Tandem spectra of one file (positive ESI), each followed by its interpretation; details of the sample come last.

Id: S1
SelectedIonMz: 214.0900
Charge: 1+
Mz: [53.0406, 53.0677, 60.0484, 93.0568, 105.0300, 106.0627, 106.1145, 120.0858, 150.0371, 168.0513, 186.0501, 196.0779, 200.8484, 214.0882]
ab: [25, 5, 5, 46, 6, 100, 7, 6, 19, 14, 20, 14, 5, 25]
The ion is C10H16NO2S+. This scan alone may not settle the call. Much of the strong signal is not assigned to this ion. tR 555 s.

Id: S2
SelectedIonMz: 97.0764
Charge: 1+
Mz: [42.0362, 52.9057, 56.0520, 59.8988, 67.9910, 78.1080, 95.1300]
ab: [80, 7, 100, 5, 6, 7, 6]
The ion is C5H9N2+. This scan alone may not settle the call. Much of the strong signal is not assigned to this ion. tR 558 s.

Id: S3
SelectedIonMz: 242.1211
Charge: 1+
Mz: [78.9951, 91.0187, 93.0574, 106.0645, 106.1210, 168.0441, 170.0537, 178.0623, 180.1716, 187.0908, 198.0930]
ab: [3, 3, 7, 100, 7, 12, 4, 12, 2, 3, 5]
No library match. Tentative formulas, best first: C12H20NO2S+ 0.12. By mass alone: 106.0645 C7H8N+. tR 558 s.

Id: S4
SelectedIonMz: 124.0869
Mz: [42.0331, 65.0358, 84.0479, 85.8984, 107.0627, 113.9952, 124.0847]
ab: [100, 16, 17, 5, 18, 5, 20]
C6H10N3+; most likely C6H9N3 as [M+H]+. No structure assigned. Estimated probability 0.80. tR 561 s.
Peak assignments: m/z 42.0331 C2H4N+ (C4H6N2 lost)
Ranked candidates for C6H9N3 [M+H]+: 0.22 benzene-1,2,4-triamine, Nc1ccc(N)c(N)c1; 0.20 benzene-1,3,5-triamine, Nc1cc(N)cc(N)c1; 0.03 4,5,6,7-tetrahydro-3H-pyrazolo[3,4-c]pyridine, C1CC2=C(CN1)N=NC2; 0.55 not listed

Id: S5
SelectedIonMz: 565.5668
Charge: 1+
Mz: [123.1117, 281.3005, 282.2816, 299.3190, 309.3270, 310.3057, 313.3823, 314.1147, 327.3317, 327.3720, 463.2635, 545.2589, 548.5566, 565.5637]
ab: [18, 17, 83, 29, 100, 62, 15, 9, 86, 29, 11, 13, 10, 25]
C36H73N2O2+; most likely C36H72N2O2 as [M+H]+. No structure assigned. tR 563 s.

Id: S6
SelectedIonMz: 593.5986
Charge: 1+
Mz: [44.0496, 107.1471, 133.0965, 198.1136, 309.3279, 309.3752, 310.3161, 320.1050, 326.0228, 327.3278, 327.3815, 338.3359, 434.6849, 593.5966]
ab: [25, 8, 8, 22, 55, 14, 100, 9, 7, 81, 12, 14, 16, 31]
C38H77N2O2+; most likely C38H76N2O2 as [M+H]+. No structure assigned. tR 566 s.

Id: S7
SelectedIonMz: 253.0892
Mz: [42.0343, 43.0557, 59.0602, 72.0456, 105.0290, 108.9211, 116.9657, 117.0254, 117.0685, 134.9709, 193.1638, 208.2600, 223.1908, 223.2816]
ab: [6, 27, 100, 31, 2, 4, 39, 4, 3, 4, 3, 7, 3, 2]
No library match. No confident formula. By mass alone: 59.0602 C2H7N2+, 42.0343 C2H4N+. tR 566 s.

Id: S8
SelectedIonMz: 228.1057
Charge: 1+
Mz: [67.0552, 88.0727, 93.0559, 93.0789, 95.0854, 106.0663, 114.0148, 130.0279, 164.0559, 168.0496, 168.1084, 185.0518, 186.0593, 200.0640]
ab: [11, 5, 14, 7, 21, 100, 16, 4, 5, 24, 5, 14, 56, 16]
Best ion formula, uncertain: C11H18NO2S+. This spectrum alone may not be enough to confirm it. tR 567 s.

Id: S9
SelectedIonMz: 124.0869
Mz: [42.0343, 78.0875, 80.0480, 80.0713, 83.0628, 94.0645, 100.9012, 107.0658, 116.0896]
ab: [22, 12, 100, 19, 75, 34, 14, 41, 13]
Best ion formula, uncertain: C6H10N3+. tR 569 s.

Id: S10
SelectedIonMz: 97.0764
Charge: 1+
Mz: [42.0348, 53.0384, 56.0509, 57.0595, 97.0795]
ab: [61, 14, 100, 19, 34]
The ion is C5H9N2+. This scan alone may not settle the call. tR 575 s.

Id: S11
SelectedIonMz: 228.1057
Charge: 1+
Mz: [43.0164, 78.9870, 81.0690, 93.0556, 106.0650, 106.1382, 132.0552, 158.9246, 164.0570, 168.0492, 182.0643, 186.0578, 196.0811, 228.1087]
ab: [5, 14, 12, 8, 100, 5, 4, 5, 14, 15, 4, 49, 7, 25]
C11H18NO2S+; most likely C11H17NO2S as [M+H]+. No structure assigned. This scan alone may not settle the call. Estimated probability 0.87. tR 575 s.
Peak assignments: m/z 81.0690 C6H9+; m/z 106.0650 C7H8N+; m/z 186.0578 C8H12NO2S+ (C3H6 lost)

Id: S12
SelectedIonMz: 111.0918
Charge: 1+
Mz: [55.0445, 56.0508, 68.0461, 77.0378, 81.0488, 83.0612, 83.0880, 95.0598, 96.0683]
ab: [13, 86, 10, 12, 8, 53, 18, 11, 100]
The ion is C6H11N2+. Class: Azoles. This scan alone may not settle the call. Estimated probability 0.98. tR 576 s.
Peak assignments: m/z 83.0612 C4H7N2+ (C2H4 lost); m/z 95.0598 C5H7N2+ (CH4 lost)

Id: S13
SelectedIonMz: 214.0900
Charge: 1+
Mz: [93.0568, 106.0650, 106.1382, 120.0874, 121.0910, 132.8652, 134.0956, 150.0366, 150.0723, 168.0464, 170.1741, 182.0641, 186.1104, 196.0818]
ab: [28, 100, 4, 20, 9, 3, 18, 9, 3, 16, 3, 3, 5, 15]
C10H16NO2S+; most likely C10H15NO2S as [M+H]+. No structure assigned. This scan alone may not settle the call. Estimated probability 0.86. tR 578 s.
Peak assignments: m/z 93.0568 C6H7N+•; m/z 106.0650 C7H8N+; m/z 134.0956 C9H12N+ (CH4O2S lost); m/z 150.0366 C8H8NS+ (C2H8O2 lost)

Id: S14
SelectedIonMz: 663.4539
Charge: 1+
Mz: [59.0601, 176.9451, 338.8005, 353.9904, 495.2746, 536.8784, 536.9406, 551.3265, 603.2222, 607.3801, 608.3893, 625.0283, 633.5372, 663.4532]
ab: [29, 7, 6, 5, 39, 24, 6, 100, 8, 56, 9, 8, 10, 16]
Tentatively Tris(2,4-di-tert-butylphenyl)phosphate, CC(C)(C)c1ccc(OP(=O)(Oc2ccc(C(C)(C)C)cc2C(C)(C)C)Oc2ccc(C(C)(C)C)cc2C(C)(C)C)c(C(C)(C)C)c1 or a related isomer (C42H63O4P, [M+H]+). Much of the strong signal is not assigned to this ion. tR 583 s.

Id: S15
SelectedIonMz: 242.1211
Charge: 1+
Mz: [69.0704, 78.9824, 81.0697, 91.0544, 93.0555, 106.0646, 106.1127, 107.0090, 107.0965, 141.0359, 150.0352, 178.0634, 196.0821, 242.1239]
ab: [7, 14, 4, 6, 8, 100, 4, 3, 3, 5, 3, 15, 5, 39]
C12H20NO2S+; most likely C12H19NO2S as [M+H]+. No structure assigned. This scan alone may not settle the call. Estimated probability 0.90. tR 584 s.
Peak assignments: m/z 69.0704 C5H9+; m/z 81.0697 C6H9+; m/z 91.0544 C7H7+; m/z 106.0646 C7H8N+; m/z 141.0359 C7H9OS+

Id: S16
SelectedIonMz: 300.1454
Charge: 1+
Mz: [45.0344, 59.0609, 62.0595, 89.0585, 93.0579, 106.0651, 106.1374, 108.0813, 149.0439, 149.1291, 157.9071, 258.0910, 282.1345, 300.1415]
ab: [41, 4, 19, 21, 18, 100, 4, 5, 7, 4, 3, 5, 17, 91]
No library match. No confident formula. Losses from the precursor: H2O to 282.1345. By mass alone: 106.0651 C7H8N+, 62.0595 C2H8NO+. tR 585 s.

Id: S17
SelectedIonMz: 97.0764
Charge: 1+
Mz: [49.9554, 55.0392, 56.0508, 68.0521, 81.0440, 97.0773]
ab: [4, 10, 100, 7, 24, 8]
Best ion formula, uncertain: C5H9N2+. tR 594 s.

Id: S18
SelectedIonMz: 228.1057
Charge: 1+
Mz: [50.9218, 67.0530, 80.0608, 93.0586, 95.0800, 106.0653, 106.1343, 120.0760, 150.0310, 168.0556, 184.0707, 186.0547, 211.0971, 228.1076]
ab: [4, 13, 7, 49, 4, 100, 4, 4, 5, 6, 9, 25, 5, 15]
C11H18NO2S+; most likely C11H17NO2S as [M+H]+. No structure assigned. This scan alone may not settle the call. Estimated probability 0.70. tR 597 s.
Peak assignments: m/z 106.0653 C7H8N+; m/z 228.1076 C11H18NO2S+ (precursor)
Ranked candidates for C11H17NO2S [M+H]+: 0.11 N-(2-propan-2-ylsulfonylethyl)aniline, CC(C)S(=O)(=O)CCNc1ccccc1; 0.89 not listed

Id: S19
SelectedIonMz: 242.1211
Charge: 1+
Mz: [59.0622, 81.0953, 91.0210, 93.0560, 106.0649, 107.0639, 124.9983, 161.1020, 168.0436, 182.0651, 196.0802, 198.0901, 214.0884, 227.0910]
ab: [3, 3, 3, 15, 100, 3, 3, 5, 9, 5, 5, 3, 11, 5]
C12H20NO2S+; most likely C12H19NO2S as [M+H]+. No structure assigned. This scan alone may not settle the call. Estimated probability 0.90. tR 604 s.
Peak assignments: m/z 106.0649 C7H8N+; m/z 214.0884 C10H16NO2S+ (C2H4 lost)

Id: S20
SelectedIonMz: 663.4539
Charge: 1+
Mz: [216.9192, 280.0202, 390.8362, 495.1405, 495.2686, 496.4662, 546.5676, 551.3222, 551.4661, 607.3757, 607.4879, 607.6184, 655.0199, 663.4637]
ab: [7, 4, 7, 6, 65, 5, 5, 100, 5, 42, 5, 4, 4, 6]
Best ion formula, uncertain: C42H64O4P+. Much of the strong signal is not assigned to this ion. tR 608 s.

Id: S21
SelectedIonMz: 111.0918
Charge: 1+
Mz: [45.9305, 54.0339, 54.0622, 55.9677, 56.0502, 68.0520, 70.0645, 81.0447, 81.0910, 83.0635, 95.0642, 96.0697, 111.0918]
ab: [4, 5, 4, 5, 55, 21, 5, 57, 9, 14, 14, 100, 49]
The ion is C6H11N2+. tR 609 s.

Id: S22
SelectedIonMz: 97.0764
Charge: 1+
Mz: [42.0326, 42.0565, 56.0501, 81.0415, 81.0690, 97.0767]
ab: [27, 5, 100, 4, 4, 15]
The ion is C5H9N2+. This scan alone may not settle the call. Estimated probability 0.96. tR 610 s.
Peak assignments: m/z 56.0501 C3H6N+ (C2H3N lost); m/z 97.0767 C5H9N2+ (precursor)

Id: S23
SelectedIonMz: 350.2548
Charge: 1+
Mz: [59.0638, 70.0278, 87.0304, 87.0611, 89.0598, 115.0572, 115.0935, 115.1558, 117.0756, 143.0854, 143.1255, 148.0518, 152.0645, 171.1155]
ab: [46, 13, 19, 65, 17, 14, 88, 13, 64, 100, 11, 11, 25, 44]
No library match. No confident formula. By mass alone: 143.0854 C11H11+, 89.0598 C4H9O2+. Possible markers: 89.0598 (polyethylene glycol unit). tR 618 s.

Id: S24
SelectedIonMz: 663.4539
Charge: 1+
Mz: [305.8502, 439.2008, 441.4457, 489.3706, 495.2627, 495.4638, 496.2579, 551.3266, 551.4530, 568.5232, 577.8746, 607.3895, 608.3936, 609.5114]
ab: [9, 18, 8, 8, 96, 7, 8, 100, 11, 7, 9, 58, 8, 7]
Likely Tris(2,4-di-tert-butylphenyl)phosphate, CC(C)(C)c1ccc(OP(=O)(Oc2ccc(C(C)(C)C)cc2C(C)(C)C)Oc2ccc(C(C)(C)C)cc2C(C)(C)C)c(C(C)(C)C)c1 or a close isomer (C42H63O4P, [M+H]+). Estimated probability 0.71. tR 618 s.
Peak assignments: m/z 439.2008 C26H32O4P+; m/z 441.4457 C32H57+; m/z 551.3266 C34H48O4P+; m/z 607.3895 C38H56O4P+ (C4H8 lost)
Ranked candidates for C42H63O4P [M+H]+: 0.38 Tris(2,4-di-tert-butylphenyl)phosphate, CC(C)(C)c1ccc(OP(=O)(Oc2ccc(C(C)(C)C)cc2C(C)(C)C)Oc2ccc(C(C)(C)C)cc2C(C)(C)C)c(C(C)(C)C)c1; 0.04 tris(3,5-ditert-butylphenyl) phosphate, CC(C)(C)c1cc(OP(=O)(Oc2cc(C(C)(C)C)cc(C(C)(C)C)c2)Oc2cc(C(C)(C)C)cc(C(C)(C)C)c2)cc(C(C)(C)C)c1; 0.58 not listed

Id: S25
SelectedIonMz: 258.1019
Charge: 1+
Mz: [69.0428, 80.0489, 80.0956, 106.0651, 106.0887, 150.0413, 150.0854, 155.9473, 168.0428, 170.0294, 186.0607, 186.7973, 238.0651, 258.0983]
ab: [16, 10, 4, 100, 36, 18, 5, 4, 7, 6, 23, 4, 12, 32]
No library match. No confident formula. By mass alone: 106.0651 C7H8N+, 80.0489 C5H6N+. tR 618 s.

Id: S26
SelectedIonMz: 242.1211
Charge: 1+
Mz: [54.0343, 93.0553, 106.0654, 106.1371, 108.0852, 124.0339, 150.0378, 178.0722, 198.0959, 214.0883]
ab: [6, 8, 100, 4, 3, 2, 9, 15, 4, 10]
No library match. Tentative formulas, best first: C12H20NO2S+ 0.15. Losses from the precursor: C2H4 to 214.0883. By mass alone: 106.0654 C7H8N+, 54.0343 C3H4N+. tR 621 s.

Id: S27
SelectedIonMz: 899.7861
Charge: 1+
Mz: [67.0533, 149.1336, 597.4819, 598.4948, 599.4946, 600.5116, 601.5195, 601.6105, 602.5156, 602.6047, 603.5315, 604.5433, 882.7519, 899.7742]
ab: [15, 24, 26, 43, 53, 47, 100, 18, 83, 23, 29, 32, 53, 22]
Best ion formula, uncertain: C61H103O4+. tR 624 s.

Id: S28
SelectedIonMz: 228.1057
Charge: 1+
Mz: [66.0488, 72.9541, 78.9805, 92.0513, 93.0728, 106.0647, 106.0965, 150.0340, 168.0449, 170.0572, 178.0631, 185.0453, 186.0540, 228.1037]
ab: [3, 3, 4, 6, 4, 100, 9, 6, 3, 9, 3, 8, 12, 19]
C11H18NO2S+; most likely C11H17NO2S as [M+H]+. No structure assigned. This scan alone may not settle the call. Estimated probability 0.70. tR 627 s.
Peak assignments: m/z 106.0647 C7H8N+; m/z 228.1037 C11H18NO2S+ (precursor)
Ranked candidates for C11H17NO2S [M+H]+: 0.11 N-(2-propan-2-ylsulfonylethyl)aniline, CC(C)S(=O)(=O)CCNc1ccccc1; 0.89 not listed

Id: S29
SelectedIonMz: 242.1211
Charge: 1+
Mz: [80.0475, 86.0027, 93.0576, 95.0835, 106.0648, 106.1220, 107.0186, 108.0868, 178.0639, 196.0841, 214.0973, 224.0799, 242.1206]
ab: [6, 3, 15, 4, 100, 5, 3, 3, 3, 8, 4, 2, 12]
Best ion formula, uncertain: C12H20NO2S+. This spectrum alone may not be enough to confirm it. Estimated probability 0.67. tR 630 s.
Peak assignments: m/z 93.0576 C6H7N+•; m/z 106.0648 C7H8N+; m/z 242.1206 C12H20NO2S+ (precursor)

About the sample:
Organism or sample type: Mus musculus
Study design: Stool and cecal contents from mice were compared across groups: germ free controls, mice humanized with microbiota from an alcoholic cirrhosis donor, and those also treated with Lactobacillus rhamnosus GG. The study asks how alcohol-associated microbiota and LGG affect gut metabolism.
Method: Q-TOF positive mode, MS/MS, CSH column
Title: Metabolomics Workbench ST000321 - GNPS - Effects of LGG on current drinkers gut metabolism
Accession: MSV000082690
